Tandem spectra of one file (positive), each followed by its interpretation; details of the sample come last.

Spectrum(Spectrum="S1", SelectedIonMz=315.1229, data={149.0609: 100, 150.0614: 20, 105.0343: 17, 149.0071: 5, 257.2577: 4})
Likely Diethylene glycol dibenzoate, O=C(OCCOCCOC(=O)c1ccccc1)c1ccccc1 (C18H18O5, [M+H]+). A better scan would help confirm this. Estimated probability 0.87. Eluted at 215 s.
Fragment ions: m/z 149.0609 C9H9O2+ (*CCOC(=O)c1ccccc1); m/z 105.0343 C7H5O+ benzoyl
Possible structures for C18H18O5 [M+H]+ (probability): Diethylene glycol dibenzoate, O=C(OCCOCCOC(=O)c1ccccc1)c1ccccc1: 0.87; other: 0.13

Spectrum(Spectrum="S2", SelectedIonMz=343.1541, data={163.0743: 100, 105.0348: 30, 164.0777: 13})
Likely Di(propylene glycol) dibenzoate, CC(COCC(C)OC(=O)c1ccccc1)OC(=O)c1ccccc1 or a close isomer (C20H22O5, [M+H]+). A better scan would help confirm this. Estimated probability 0.70. Eluted at 254 s.
Fragment ions: m/z 163.0743 C10H11O2+; m/z 105.0348 C7H5O+
Possible structures for C20H22O5 [M+H]+ (probability): Di(propylene glycol) dibenzoate, CC(COCC(C)OC(=O)c1ccccc1)OC(=O)c1ccccc1: 0.47; 3-(3-benzoyloxypropoxy)propyl benzoate, O=C(OCCCOCCCOC(=O)c1ccccc1)c1ccccc1: 0.07; 2-(2-benzoyloxypropoxy)propyl benzoate, CC(COC(=O)c1ccccc1)OCC(C)OC(=O)c1ccccc1: 0.07; other: 0.39

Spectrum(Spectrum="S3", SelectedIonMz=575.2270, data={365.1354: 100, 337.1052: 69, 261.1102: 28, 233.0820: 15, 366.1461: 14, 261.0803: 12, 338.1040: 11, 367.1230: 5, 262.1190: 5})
Likely formula C31H36O9 ([M+Na]+, ion C31H36NaO9+). Estimated probability 0.77. Eluted at 225 s.
Fragment ions: m/z 233.0820 C13H13O4+

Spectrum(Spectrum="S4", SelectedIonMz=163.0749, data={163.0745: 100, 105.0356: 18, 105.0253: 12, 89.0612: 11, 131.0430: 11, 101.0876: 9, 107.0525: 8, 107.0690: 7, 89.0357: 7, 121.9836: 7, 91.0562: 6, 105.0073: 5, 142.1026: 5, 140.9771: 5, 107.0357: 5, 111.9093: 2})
The ion is C10H11O2+. A better scan would help confirm this. Eluted at 212 s.

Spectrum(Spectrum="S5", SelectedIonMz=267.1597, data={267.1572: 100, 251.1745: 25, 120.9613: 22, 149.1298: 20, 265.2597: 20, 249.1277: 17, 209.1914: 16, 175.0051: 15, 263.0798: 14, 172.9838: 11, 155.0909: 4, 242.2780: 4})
The ion is C15H23O4+. A better scan would help confirm this. Eluted at 206 s.

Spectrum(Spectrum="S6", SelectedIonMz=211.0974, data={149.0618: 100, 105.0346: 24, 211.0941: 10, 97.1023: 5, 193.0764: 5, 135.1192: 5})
The ion is C11H15O4+. A better scan would help confirm this. Some main peaks are unassigned, so the spectrum may be mixed. Eluted at 254 s.

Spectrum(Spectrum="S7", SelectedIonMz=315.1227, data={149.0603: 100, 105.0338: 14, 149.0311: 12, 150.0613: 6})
Likely Diethylene glycol dibenzoate, O=C(OCCOCCOC(=O)c1ccccc1)c1ccccc1 (C18H18O5, [M+H]+). Estimated probability 0.84. Eluted at 253 s.
Fragment ions: m/z 149.0603 C9H9O2+ (*CCOC(=O)c1ccccc1); m/z 105.0338 C7H5O+ benzoyl
Possible structures for C18H18O5 [M+H]+ (probability): Diethylene glycol dibenzoate, O=C(OCCOCCOC(=O)c1ccccc1)c1ccccc1: 0.84; other: 0.16

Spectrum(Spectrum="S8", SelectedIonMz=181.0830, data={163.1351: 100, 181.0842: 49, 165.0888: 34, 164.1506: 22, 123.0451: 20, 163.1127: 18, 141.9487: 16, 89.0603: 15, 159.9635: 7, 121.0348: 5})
Ion formula probably C8H14NaO3+. This ion alone may not settle the call. Some main peaks are unassigned, so the spectrum may be mixed. Eluted at 190 s.

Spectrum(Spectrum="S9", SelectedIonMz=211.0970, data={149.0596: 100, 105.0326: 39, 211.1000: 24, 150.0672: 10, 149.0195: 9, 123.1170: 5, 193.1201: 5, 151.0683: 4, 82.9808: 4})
Likely 2-(2-Hydroxyethoxy)ethyl benzoate, O=C(OCCOCCO)c1ccccc1 (C11H14O4, [M+H]+). Estimated probability 0.74. Eluted at 220 s.
Fragment ions: m/z 149.0596 C9H9O2+ (*CCOC(=O)c1ccccc1); m/z 123.1170 C9H15+; m/z 105.0326 C7H5O+ benzoyl
Possible structures for C11H14O4 [M+H]+ (probability): 2-(2-Hydroxyethoxy)ethyl benzoate, O=C(OCCOCCO)c1ccccc1: 0.74; other: 0.26

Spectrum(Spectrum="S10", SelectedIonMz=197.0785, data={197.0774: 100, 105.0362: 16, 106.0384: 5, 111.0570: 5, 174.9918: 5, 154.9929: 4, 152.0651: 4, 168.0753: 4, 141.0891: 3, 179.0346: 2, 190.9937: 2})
The ion is C8H14NaO4+. This ion alone may not settle the call. Eluted at 196 s.

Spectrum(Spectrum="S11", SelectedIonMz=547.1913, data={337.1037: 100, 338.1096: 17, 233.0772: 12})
Tentative formulas, best first: C26H31N2O11+ (score 0.08, explains 84%). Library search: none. Eluted at 228 s.

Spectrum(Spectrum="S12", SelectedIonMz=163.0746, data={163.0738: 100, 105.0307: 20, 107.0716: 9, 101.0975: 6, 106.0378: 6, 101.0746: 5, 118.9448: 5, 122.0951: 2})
The ion is C10H11O2+. A better scan would help confirm this. Eluted at 243 s.

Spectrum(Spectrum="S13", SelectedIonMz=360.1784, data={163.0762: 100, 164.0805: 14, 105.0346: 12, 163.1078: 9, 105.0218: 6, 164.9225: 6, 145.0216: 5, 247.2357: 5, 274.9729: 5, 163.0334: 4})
Ion formula probably C20H26NO5+. A better scan would help confirm this. Estimated probability 0.80. Eluted at 190 s.
Fragment ions: m/z 163.0762 C10H11O2+; m/z 105.0346 C7H5O+

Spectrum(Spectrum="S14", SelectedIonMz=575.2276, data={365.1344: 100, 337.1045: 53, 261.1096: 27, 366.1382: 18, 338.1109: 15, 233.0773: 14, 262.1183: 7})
Likely formula C31H36O9 ([M+Na]+, ion C31H36NaO9+). Estimated probability 0.78. Eluted at 195 s.
Fragment ions: m/z 365.1344 C20H22NaO5+; m/z 233.0773 C11H14NaO4+

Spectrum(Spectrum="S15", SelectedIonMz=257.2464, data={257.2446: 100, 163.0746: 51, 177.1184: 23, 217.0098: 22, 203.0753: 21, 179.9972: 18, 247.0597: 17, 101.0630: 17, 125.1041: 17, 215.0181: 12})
Ion formula probably C16H33O2+. A better scan would help confirm this. Eluted at 199 s.

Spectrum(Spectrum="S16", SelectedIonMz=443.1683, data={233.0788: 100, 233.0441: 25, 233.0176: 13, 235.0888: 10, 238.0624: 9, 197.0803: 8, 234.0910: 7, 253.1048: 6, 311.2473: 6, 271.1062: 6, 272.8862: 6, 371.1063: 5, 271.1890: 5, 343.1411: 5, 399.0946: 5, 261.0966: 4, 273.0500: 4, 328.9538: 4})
Ion formula probably C22H28NaO8+. A better scan would help confirm this. Estimated probability 0.90. Eluted at 210 s.
Fragment ions: m/z 371.1063 C18H20NaO7+; m/z 343.1411 C16H23O8+

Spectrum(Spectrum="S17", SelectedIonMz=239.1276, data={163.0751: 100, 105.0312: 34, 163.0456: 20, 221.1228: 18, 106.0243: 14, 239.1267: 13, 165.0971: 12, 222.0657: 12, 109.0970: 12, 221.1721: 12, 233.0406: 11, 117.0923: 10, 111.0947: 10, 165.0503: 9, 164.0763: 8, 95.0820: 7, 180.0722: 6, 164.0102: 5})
Likely formula C13H18O4 ([M+H]+, ion C13H19O4+). Some main peaks are unassigned, so the spectrum may be mixed. Eluted at 190 s.

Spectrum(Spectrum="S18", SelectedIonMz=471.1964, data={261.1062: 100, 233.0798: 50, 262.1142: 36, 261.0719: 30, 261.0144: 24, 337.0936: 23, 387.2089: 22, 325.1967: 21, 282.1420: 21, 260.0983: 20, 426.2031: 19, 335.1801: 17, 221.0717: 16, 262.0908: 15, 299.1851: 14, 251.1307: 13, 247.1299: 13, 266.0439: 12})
Ion formula probably C24H32NaO8+. A better scan would help confirm this. Eluted at 208 s.

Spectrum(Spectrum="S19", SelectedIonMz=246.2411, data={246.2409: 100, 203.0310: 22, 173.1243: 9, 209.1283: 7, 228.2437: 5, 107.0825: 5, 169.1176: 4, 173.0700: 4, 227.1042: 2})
Ion formula probably C14H32NO2+. A better scan would help confirm this. Eluted at 243 s.

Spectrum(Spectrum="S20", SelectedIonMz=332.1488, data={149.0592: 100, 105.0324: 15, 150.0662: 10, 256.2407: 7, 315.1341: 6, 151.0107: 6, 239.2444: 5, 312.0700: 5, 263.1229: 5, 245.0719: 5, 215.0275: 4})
The ion is C18H22NO5+. A better scan would help confirm this. Estimated probability 0.96. Eluted at 254 s.
Fragment ions: m/z 149.0592 C9H9O2+; m/z 105.0324 C7H5O+
Possible structures for C18H18O5 [M+NH4]+ (probability): Diethylene glycol dibenzoate, O=C(OCCOCCOC(=O)c1ccccc1)c1ccccc1: 0.30; other: 0.70

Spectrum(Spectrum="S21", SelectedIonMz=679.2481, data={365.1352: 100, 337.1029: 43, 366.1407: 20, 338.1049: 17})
Ion formula probably C35H35N8O5S+. A better scan would help confirm this. Estimated probability 0.69. Eluted at 225 s.
Possible structures for C35H34N8O5S [M+H]+ (probability): [C-]#[N+]C(=Cc1cc2c(s1)-c1ccc(N(C)CCOC(=O)NCc3ccc(COc4nc(N)nc5nc[nH]c45)cc3)cc1C2(C)C)C(=O)OC: 0.18; COC(=O)C(C#N)=Cc1cc2c(s1)-c1ccc(N(C)CCOC(=O)NCc3ccc(COc4nc(N)nc5nc[nH]c45)cc3)cc1C2(C)C: 0.10; other: 0.72

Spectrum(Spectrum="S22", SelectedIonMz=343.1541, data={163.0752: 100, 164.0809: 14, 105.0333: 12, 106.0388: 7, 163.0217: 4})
Tentatively Di(propylene glycol) dibenzoate, CC(COCC(C)OC(=O)c1ccccc1)OC(=O)c1ccccc1 (C20H22O5, [M+H]+). A better scan would help confirm this. Estimated probability 0.56. Eluted at 220 s.
Fragment ions: m/z 163.0752 C10H11O2+; m/z 105.0333 C7H5O+
Possible structures for C20H22O5 [M+H]+ (probability): Di(propylene glycol) dibenzoate, CC(COCC(C)OC(=O)c1ccccc1)OC(=O)c1ccccc1: 0.56; 3-(3-benzoyloxypropoxy)propyl benzoate, O=C(OCCCOCCCOC(=O)c1ccccc1)c1ccccc1: 0.07; 2-(2-benzoyloxypropoxy)propyl benzoate, CC(COC(=O)c1ccccc1)OCC(C)OC(=O)c1ccccc1: 0.05; other: 0.32

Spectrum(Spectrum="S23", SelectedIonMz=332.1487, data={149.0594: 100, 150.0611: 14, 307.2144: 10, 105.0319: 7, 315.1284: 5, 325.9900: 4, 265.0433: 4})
The ion is C18H22NO5+. A better scan would help confirm this. Estimated probability 0.96. Eluted at 220 s.
Fragment ions: m/z 149.0594 C9H9O2+; m/z 105.0319 C7H5O+
Possible structures for C18H18O5 [M+NH4]+ (probability): Diethylene glycol dibenzoate, O=C(OCCOCCOC(=O)c1ccccc1)c1ccccc1: 0.30; other: 0.70

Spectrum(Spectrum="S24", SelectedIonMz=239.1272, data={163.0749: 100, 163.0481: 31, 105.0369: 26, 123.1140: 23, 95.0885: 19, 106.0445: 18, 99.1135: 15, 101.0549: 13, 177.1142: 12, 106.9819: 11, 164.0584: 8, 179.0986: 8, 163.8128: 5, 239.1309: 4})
The ion is C13H19O4+. A better scan would help confirm this. Some main peaks are unassigned, so the spectrum may be mixed. Eluted at 226 s.

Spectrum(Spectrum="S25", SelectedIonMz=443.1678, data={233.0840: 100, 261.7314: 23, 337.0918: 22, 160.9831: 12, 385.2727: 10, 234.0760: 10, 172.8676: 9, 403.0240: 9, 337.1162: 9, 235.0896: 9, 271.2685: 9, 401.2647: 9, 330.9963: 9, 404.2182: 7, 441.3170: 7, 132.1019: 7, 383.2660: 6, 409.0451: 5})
The ion is C22H28NaO8+. A better scan would help confirm this. Some main peaks are unassigned, so the spectrum may be mixed. Eluted at 243 s.

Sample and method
MS platform: maXis
Run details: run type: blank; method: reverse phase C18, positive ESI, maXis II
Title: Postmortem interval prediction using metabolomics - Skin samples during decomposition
